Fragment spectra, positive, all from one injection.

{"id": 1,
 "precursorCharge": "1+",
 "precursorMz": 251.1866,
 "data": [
  {"Mz": 59.050, "RelativeIntensity": 100, "assignment": "C3H7O+"},
  {"Mz": 117.091, "RelativeIntensity": 12, "assignment": "C6H13O2+"},
  {"Mz": 57.035, "RelativeIntensity": 8, "assignment": "C3H5O+"}
]}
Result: [M+H]+ of C12H26O5; best candidate, uncertain: Tetrapropylene glycol, CC(O)COC(C)COC(C)COC(C)CO. Class: Organooxygen compounds. Estimated probability 0.53. RT 21.7 min.
Candidates for C12H26O5 [M+H]+, with the chance of each: Tetrapropylene glycol, CC(O)COC(C)COC(C)COC(C)CO 0.53; CC(O)COCC(C)OC(C)COCC(C)O 0.07; 1-[2-[2-(2-hydroxypropoxy)propoxy]propoxy]propan-2-ol, CC(O)COCC(C)OCC(C)OCC(C)O 0.06; 3-[3-[3-(3-hydroxypropoxy)propoxy]propoxy]propan-1-ol, OCCCOCCCOCCCOCCCO 0.04; none of these 0.30

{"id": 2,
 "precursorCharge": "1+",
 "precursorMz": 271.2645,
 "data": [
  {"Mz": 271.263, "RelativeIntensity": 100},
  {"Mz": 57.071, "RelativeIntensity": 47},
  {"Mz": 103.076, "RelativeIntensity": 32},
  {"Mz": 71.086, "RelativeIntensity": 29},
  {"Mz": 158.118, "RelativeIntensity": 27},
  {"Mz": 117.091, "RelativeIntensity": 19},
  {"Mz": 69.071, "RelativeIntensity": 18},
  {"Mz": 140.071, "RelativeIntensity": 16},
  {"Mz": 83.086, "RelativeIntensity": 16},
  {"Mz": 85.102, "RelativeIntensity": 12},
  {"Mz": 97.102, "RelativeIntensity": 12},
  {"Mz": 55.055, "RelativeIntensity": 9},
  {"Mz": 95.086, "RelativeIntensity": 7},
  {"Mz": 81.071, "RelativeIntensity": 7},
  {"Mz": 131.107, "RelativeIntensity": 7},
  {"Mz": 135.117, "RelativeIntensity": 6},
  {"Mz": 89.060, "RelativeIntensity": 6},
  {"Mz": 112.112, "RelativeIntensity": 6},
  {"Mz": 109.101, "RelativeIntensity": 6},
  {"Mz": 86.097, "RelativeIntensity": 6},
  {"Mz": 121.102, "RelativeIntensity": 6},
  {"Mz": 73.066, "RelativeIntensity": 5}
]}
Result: Fragments with one fitting formula: 117.091 C6H13O2+, 103.076 C5H11O2+, 97.102 C7H13+, 89.060 C4H9O2+, 85.102 C6H13+, 83.086 C6H11+, 73.066 C4H9O+, 71.086 C5H11+, 69.071 C5H9+, 57.071 C4H9+, 55.055 C4H7+. RT 21.8 min.

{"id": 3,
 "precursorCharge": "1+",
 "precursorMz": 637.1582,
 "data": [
  {"Mz": 217.050, "RelativeIntensity": 100, "assignment": "C12H9O4+"},
  {"Mz": 301.071, "RelativeIntensity": 97, "assignment": "C16H13O6+"},
  {"Mz": 259.060, "RelativeIntensity": 53, "assignment": "C14H11O5+"},
  {"Mz": 283.060, "RelativeIntensity": 8, "assignment": "C16H11O5+"},
  {"Mz": 243.029, "RelativeIntensity": 6, "assignment": "C13H7O5+"},
  {"Mz": 235.060, "RelativeIntensity": 4},
  {"Mz": 301.104, "RelativeIntensity": 3},
  {"Mz": 189.055, "RelativeIntensity": 2},
  {"Mz": 193.051, "RelativeIntensity": 2},
  {"Mz": 576.693, "RelativeIntensity": 2},
  {"Mz": 431.958, "RelativeIntensity": 2},
  {"Mz": 468.740, "RelativeIntensity": 2},
  {"Mz": 449.801, "RelativeIntensity": 2},
  {"Mz": 100.892, "RelativeIntensity": 2},
  {"Mz": 87.091, "RelativeIntensity": 1}
]}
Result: Ion formula probably C32H29O14+. Estimated probability 0.67. RT 21.9 min.

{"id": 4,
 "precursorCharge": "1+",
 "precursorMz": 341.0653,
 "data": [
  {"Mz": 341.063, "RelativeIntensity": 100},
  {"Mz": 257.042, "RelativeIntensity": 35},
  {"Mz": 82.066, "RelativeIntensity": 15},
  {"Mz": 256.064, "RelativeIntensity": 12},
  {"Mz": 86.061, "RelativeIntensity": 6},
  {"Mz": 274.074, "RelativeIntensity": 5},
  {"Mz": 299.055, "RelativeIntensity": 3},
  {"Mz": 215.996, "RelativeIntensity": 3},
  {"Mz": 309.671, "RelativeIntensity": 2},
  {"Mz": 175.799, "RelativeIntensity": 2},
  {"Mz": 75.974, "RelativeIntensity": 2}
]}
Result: Ion formula probably C16H14NaO7+. RT 22.0 min.

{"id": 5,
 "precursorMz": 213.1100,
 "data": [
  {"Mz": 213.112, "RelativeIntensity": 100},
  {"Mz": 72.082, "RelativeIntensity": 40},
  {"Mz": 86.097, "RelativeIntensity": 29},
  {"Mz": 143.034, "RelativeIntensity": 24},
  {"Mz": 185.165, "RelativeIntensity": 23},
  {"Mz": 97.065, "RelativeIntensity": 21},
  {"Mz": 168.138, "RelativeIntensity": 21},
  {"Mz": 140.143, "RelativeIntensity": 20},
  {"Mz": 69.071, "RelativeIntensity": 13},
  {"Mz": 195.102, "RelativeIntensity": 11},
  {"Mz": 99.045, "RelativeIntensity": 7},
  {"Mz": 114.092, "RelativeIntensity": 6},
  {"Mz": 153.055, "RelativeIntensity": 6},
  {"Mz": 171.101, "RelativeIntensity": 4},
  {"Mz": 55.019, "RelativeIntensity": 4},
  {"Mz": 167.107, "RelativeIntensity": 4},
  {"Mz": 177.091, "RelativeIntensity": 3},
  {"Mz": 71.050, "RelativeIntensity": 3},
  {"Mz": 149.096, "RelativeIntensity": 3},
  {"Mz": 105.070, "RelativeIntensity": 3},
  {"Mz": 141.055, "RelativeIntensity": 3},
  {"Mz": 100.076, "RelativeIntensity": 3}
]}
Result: Fragments with one fitting formula: 71.050 C4H7O+, 69.071 C5H9+. RT 22.2 min.

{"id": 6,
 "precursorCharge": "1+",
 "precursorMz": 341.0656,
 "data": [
  {"Mz": 341.063, "RelativeIntensity": 100, "assignment": "C16H14NaO7+ precursor"},
  {"Mz": 217.011, "RelativeIntensity": 75, "assignment": "C9H6NaO5+"},
  {"Mz": 134.097, "RelativeIntensity": 14},
  {"Mz": 173.021, "RelativeIntensity": 4, "assignment": "C8H6NaO3+"},
  {"Mz": 292.741, "RelativeIntensity": 3},
  {"Mz": 217.031, "RelativeIntensity": 3},
  {"Mz": 126.160, "RelativeIntensity": 3}
]}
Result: Likely formula C16H14O7 ([M+Na]+, ion C16H14NaO7+). Estimated probability 0.74. RT 22.7 min.
Candidates for C16H14O7 [M+Na]+, with the chance of each: Lecanoric Acid, Cc1cc(OC(=O)c2c(C)cc(O)cc2O)cc(O)c1C(=O)O 0.21; none of these 0.79

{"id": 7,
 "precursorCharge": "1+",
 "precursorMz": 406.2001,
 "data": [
  {"Mz": 86.097, "RelativeIntensity": 100, "assignment": "C5H12N+"},
  {"Mz": 185.129, "RelativeIntensity": 66, "assignment": "C9H17N2O2+"},
  {"Mz": 120.081, "RelativeIntensity": 43, "assignment": "C8H10N+"},
  {"Mz": 98.097, "RelativeIntensity": 37, "assignment": "C6H12N+"},
  {"Mz": 233.092, "RelativeIntensity": 34, "assignment": "C12H13N2O3+"},
  {"Mz": 213.124, "RelativeIntensity": 23, "assignment": "C10H17N2O3+"},
  {"Mz": 116.071, "RelativeIntensity": 10, "assignment": "C5H10NO2+"},
  {"Mz": 178.086, "RelativeIntensity": 9, "assignment": "C10H12NO2+"},
  {"Mz": 166.086, "RelativeIntensity": 8, "assignment": "C9H12NO2+"},
  {"Mz": 247.109, "RelativeIntensity": 8, "assignment": "C13H15N2O3+"},
  {"Mz": 293.112, "RelativeIntensity": 8},
  {"Mz": 241.117, "RelativeIntensity": 7},
  {"Mz": 100.040, "RelativeIntensity": 6, "assignment": "C4H6NO2+"},
  {"Mz": 69.071, "RelativeIntensity": 6, "assignment": "C5H9+"},
  {"Mz": 140.186, "RelativeIntensity": 5},
  {"Mz": 92.932, "RelativeIntensity": 4}
]}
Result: Ion formula probably C20H28N3O6+. Estimated probability 0.87. RT 23.3 min.

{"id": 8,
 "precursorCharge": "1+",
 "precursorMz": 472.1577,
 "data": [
  {"Mz": 281.096, "RelativeIntensity": 100},
  {"Mz": 178.032, "RelativeIntensity": 62, "assignment": "C9H8NOS+"},
  {"Mz": 325.085, "RelativeIntensity": 17},
  {"Mz": 472.155, "RelativeIntensity": 9, "assignment": "C23H26N3O6S+ precursor"},
  {"Mz": 150.037, "RelativeIntensity": 5, "assignment": "C8H8NS+"},
  {"Mz": 152.053, "RelativeIntensity": 4},
  {"Mz": 221.074, "RelativeIntensity": 4},
  {"Mz": 220.079, "RelativeIntensity": 3},
  {"Mz": 176.053, "RelativeIntensity": 3},
  {"Mz": 162.022, "RelativeIntensity": 3},
  {"Mz": 349.122, "RelativeIntensity": 3},
  {"Mz": 263.085, "RelativeIntensity": 3},
  {"Mz": 188.107, "RelativeIntensity": 2},
  {"Mz": 218.064, "RelativeIntensity": 2},
  {"Mz": 124.040, "RelativeIntensity": 2},
  {"Mz": 204.048, "RelativeIntensity": 2},
  {"Mz": 307.111, "RelativeIntensity": 2},
  {"Mz": 130.050, "RelativeIntensity": 1},
  {"Mz": 178.067, "RelativeIntensity": 1}
]}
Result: Ion formula probably C23H26N3O6S+. Estimated probability 0.65. RT 23.3 min.

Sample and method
Organism: Streptomyces coelicolor
MS platform: Diones UltiMate 3000
Study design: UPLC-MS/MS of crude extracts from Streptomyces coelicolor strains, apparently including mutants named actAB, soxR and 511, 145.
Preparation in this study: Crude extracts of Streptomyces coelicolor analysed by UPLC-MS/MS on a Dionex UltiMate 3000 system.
Study: Streptomyces data August 2019
Tags: Streptomyces
